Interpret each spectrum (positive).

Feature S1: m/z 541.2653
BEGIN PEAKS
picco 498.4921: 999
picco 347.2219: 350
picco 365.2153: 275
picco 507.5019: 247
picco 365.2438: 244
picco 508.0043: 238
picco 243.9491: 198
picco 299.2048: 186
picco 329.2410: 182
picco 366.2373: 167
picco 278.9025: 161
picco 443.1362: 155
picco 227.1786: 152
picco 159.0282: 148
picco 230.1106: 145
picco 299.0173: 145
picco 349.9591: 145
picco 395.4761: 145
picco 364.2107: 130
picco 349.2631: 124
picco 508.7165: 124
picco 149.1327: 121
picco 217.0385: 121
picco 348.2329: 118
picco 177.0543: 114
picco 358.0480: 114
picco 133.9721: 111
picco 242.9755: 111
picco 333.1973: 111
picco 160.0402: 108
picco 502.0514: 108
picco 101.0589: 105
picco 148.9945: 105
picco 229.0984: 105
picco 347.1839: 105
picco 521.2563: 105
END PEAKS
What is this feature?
Tentative composition C27H41O11+. This scan alone may not settle the call. Much of the strong signal is not assigned to this ion. Observed at 266 s.

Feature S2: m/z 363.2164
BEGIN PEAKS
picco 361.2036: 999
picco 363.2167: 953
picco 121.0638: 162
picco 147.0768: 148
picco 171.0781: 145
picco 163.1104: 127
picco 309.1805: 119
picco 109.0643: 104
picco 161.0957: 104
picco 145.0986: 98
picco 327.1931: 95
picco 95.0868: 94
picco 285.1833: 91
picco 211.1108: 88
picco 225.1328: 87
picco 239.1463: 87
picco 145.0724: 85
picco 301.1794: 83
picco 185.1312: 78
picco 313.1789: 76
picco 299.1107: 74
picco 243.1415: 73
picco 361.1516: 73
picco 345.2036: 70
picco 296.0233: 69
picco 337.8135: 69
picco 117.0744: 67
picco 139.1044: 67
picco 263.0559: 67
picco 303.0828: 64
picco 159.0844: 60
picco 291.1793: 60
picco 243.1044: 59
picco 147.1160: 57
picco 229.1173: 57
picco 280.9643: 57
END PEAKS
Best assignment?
Tentative composition C21H31O5+. Observed at 267 s.

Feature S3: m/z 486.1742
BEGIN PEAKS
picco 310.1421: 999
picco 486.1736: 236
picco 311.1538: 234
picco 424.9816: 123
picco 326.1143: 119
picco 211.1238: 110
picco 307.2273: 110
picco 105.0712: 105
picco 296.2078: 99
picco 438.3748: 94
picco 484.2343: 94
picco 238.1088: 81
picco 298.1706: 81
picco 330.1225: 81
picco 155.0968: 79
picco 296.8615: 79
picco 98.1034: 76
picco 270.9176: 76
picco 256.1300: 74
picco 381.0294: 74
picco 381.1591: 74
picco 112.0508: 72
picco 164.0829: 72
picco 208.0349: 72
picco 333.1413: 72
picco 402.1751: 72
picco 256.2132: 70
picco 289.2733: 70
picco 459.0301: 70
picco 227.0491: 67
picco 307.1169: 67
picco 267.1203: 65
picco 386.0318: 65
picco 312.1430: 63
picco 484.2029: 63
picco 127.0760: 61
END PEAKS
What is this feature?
Tentative composition C23H29NNaO9+. Another ion of the same compound would help confirm this. Estimated probability 0.76. Observed at 267 s.
Assigned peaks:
  m/z 256.1300 C14H19NNaO2+
  m/z 267.1203 C12H20NaO5+
  m/z 307.1169 C16H19O6+
  m/z 310.1421 C19H20NO3+
  m/z 312.1430 C15H22NO6+
  m/z 486.1736 C23H29NNaO9+ (precursor)

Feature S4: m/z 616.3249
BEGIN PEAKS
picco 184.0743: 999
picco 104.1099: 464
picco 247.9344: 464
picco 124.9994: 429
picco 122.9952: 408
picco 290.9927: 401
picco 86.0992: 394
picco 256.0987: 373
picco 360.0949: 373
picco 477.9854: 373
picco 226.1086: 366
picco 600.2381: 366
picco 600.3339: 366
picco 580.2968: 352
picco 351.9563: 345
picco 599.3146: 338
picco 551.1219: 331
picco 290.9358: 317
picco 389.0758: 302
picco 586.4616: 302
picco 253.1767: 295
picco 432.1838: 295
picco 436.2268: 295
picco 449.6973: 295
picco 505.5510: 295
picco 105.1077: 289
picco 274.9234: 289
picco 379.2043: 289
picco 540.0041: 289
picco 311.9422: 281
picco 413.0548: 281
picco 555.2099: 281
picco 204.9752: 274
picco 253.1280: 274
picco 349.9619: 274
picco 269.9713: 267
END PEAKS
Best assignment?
Tentative composition C30H51NO10P+. This scan alone may not settle the call. Much of the strong signal is not assigned to this ion. Observed at 267 s.

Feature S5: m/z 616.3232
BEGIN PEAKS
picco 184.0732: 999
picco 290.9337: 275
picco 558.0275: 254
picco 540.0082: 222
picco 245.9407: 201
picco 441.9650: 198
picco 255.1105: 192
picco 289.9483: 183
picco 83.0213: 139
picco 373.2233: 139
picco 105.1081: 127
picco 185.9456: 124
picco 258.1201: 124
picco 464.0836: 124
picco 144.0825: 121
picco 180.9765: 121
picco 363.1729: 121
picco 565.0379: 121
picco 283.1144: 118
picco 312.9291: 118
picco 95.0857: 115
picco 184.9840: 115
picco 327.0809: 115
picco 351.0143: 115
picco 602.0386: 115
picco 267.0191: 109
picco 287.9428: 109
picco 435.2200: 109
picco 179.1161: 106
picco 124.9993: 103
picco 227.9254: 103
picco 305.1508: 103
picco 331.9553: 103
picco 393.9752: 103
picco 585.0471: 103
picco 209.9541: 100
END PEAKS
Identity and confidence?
Tentative composition C30H51NO10P+. This scan alone may not settle the call. Observed at 268 s.

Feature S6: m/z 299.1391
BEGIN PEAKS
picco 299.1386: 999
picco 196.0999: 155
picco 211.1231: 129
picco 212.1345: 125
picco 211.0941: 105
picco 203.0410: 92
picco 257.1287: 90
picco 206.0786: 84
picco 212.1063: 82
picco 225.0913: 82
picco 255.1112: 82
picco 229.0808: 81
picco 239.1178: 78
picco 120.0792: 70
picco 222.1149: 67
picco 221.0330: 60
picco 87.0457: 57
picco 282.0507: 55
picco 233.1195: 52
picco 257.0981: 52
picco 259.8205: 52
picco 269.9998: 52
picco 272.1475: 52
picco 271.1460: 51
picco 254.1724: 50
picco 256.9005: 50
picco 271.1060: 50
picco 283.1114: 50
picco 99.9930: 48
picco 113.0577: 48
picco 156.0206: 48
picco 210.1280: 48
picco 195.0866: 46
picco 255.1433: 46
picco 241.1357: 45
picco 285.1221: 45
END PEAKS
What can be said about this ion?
Tentative composition C17H19N2O3+. Observed at 270 s.

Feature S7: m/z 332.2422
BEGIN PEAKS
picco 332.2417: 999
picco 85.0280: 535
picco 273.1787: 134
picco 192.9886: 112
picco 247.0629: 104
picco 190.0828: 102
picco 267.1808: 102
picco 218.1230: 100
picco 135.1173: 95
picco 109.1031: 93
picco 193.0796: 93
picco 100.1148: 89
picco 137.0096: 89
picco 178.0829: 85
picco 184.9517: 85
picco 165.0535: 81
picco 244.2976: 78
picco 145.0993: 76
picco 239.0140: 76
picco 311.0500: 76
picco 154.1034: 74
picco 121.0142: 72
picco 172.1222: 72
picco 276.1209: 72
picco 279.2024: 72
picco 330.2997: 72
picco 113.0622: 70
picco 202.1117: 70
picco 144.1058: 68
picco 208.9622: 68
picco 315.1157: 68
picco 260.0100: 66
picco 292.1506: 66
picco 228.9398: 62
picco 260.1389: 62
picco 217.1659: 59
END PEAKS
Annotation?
Tentative composition C17H34NO5+. This scan alone may not settle the call. Observed at 271 s.

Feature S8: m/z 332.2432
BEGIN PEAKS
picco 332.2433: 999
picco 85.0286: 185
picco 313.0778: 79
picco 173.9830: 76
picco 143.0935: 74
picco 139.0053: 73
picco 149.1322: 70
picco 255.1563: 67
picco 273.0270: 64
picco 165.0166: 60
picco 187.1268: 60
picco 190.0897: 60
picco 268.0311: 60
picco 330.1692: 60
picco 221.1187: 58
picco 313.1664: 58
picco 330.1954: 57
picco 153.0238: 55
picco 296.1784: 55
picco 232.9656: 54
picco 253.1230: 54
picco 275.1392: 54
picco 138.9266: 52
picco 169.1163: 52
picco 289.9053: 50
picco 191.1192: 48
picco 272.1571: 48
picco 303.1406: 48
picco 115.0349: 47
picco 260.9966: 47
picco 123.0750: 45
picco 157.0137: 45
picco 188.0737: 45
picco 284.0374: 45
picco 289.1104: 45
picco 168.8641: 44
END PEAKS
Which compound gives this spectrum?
Composition C17H34NO5+; not identified further. This scan alone may not settle the call. Observed at 272 s.

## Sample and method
Organism: Homo sapiens
MS platform: maXis 4G
Preparation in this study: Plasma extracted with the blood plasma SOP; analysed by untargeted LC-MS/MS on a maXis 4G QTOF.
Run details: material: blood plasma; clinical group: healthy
Data set: Nobel twin study blood plasma
Accession: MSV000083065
